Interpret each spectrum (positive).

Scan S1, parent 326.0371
326.037  100 = C11H12N5O3S2+ (precursor)
308.026  70 = C11H10N5O2S2+
233.037  48 = C9H7N5OS+•
261.031  42 = C10H7N5O2S+•
85.029  41 = C4H5O2+
260.024  22 = C10H6N5O2S+
246.044  21 = C10H8N5OS+
150.055  18 = C8H8NO2+
232.029  16 = C9H6N5OS+
295.019  12 = C10H9N5O2S2+•
279.995  10 = C9H6N5O2S2+
279.024  10 = C10H9N5OS2+•
60.081  9
165.055  8
Which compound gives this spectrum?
Likely Urothion, CSc1c(C(O)CO)sc2nc3nc(N)[nH]c(=O)c3nc12 (C11H11N5O3S2, [M+H]+). (p = 0.76). It comes off at 1.5 min.
Ranked candidates for C11H11N5O3S2 [M+H]+: Urothion, CSc1c(C(O)CO)sc2nc3nc(N)[nH]c(=O)c3nc12: 76% | something else: 24%

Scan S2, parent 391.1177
198.058  100 = C9H12NO2S+
156.048  28 = C7H10NOS+
149.023  21 = C8H5O3+
137.060  14 = C8H9O2+
108.044  12 = C6H6NO+
199.061  11
179.070  8 = C10H11O3+
155.070  6 = C8H11O3+
85.029  5 = C4H5O2+
216.102  4 = C13H14NO2+
181.086  4 = C10H13O3+
140.047  4
141.018  3
71.086  3
Identity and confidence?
Tentatively CSc1cc(NC(C)=O)ccc1OC1OC(C(=O)O)C(O)C(O)C1O or a related isomer (C15H19NO8S, [M+NH4]+). Likely class: Organooxygen compounds. (p = 0.64). It comes off at 1.3 min.
Ranked candidates for C15H19NO8S [M+NH4]+: CSc1cc(NC(C)=O)ccc1OC1OC(C(=O)O)C(O)C(O)C1O: 64% | CSc1cc(OC2OC(C(=O)O)C(O)C(O)C2O)ccc1NC(C)=O (in silico): 4% | something else: 32%

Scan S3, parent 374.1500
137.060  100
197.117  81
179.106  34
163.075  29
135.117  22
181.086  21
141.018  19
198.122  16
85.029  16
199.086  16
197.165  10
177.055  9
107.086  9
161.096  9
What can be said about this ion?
Small ions: 135.117 C10H15+, 107.086 C8H11+, 85.029 C4H5O2+. Formula: undetermined. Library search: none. It comes off at 1.9 min.

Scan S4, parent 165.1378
165.139  100 = C10H17N2+ (precursor)
148.112  86 = C10H14N+
87.044  18
80.050  17 = C5H6N+
119.060  17
70.065  14 = C4H8N+
122.027  13
147.044  10
136.076  8
91.054  7 = C7H7+
76.022  7
110.060  7
120.081  6 = C8H10N+
119.085  6 = C9H11+
Which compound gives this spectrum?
Tentative composition C10H17N2+. This spectrum alone may not be enough to confirm it. (p = 0.76). It comes off at 1.6 min.

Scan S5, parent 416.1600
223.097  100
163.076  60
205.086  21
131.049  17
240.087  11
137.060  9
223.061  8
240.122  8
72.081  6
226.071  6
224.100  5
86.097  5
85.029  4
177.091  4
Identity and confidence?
Small ions: 72.081 C4H10N+. Formula: undetermined. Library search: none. It comes off at 1.9 min.

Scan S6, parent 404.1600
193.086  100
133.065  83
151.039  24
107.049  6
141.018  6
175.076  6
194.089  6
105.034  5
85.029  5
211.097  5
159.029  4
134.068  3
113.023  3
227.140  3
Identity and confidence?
Small ions: 107.049 C7H7O+. Formula: undetermined. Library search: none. It comes off at 1.3 min.

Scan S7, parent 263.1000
157.076  100 = C10H9N2+
175.087  60 = C10H11N2O+
120.081  36 = C8H10N+
116.071  34 = C5H10NO2+
70.029  33 = C3H4NO+
221.092  26 = C11H13N2O3+
203.081  23 = C11H11N2O2+
217.097  22 = C12H13N2O2+
189.102  20 = C11H13N2O+
245.089  20
158.060  17 = C10H8NO+
185.081  16 = C9H13O4+
149.060  15 = C9H9O2+
121.065  14 = C8H9O+
Best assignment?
Ion C13H15N2O4+, likely [M+H]+ of C13H14N2O4; structure open. (p = 0.74). It comes off at 1.7 min.

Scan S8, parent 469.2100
130.050  100 = C5H8NO3+
188.071  55 = C11H10NO2+
265.118  25 = C13H17N2O4+
136.076  15 = C8H10NO+
129.066  15 = C5H9N2O2+
205.097  13 = C11H13N2O2+
147.076  12 = C5H11N2O3+
146.060  11 = C9H8NO+
84.045  10 = C4H6NO+
248.092  9 = C13H14NO4+
91.054  7 = C7H7+
247.108  5 = C13H15N2O3+
101.071  3
83.061  2
What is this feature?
Tentative composition C24H29N4O6+. Likely class: Carboxylic acids and derivatives. (p = 0.76). It comes off at 1.3 min.

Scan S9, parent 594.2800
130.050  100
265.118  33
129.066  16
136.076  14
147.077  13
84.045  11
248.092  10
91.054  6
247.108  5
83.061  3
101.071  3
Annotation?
Small ions: 147.077 C5H11N2O3+, 136.076 C8H10NO+, 130.050 C5H8NO3+, 129.066 C5H9N2O2+, 91.054 C7H7+, 84.045 C4H6NO+. Tentative formulas, best first: C32H40N3O8+ 0.13. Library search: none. It comes off at 1.4 min.

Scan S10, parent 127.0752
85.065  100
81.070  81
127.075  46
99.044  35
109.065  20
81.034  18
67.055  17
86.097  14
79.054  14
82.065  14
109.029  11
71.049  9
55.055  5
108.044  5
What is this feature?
Precursor loses H2O to 109.065, C2H4 to 99.044, C2H2O to 85.065, CH2O2 to 81.070. Small ions: 109.065 C7H9O+, 99.044 C5H7O2+, 85.065 C5H9O+, 82.065 C5H8N+, 81.070 C6H9+, 81.034 C5H5O+, 79.054 C6H7+, 71.049 C4H7O+, 67.055 C5H7+, 55.055 C4H7+. Formula: undetermined. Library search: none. It comes off at 1.3 min.

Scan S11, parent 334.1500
158.118  100 = C8H16NO2+
169.134  44
100.076  32 = C5H10NO+
334.149  14 = C14H24NO8+ (precursor)
85.029  5 = C4H5O2+
200.128  5 = C10H18NO3+
97.065  5 = C6H9O+
170.118  4 = C9H16NO2+
182.118  4
159.121  3
168.102  3
141.018  3
224.128  3
131.034  2
What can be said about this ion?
Ion C14H24NO8+, likely [M+H]+ of C14H23NO8; structure open. (p = 0.84). It comes off at 1.8 min.

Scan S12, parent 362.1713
230.129  100 = C13H16N3O+
95.060  27 = C5H7N2+
112.087  18 = C5H10N3+
362.172  10 = C18H24N3O5+ (precursor)
212.118  9 = C13H14N3+
231.132  5
85.029  2
Identity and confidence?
Tentative composition C18H24N3O5+. A better scan would help confirm this. (p = 0.78). It comes off at 1.6 min.

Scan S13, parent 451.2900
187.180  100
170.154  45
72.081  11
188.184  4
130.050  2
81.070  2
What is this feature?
Small ions: 170.154 C10H20NO+, 72.081 C4H10N+. Formula: undetermined. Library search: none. It comes off at 1.7 min.

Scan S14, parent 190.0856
190.086  100 = C11H12NO2+ (precursor)
162.055  57 = C9H8NO2+
81.034  15 = C5H5O+
72.081  10
144.102  9
91.054  3 = C7H7+
120.081  2 = C8H10N+
163.059  2
146.060  2
129.055  2
69.070  2
What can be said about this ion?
Tentative composition C11H12NO2+. (p = 0.66). It comes off at 1.5 min.

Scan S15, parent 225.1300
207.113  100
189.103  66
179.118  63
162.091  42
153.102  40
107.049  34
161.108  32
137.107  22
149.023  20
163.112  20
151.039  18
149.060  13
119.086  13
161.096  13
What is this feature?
Small ions: 163.112 C11H15O+, 119.086 C9H11+, 107.049 C7H7O+. Formula: undetermined. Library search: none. It comes off at 1.9 min.

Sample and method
Organism: Homo sapiens
Mass spectrometer: Q Exactive
Material: urine
Extract: methanol
Clinical group: healthy
Method: C18 positive ESI, Q Exactive
Project: Amerindians UrbanizationGradient
Accession: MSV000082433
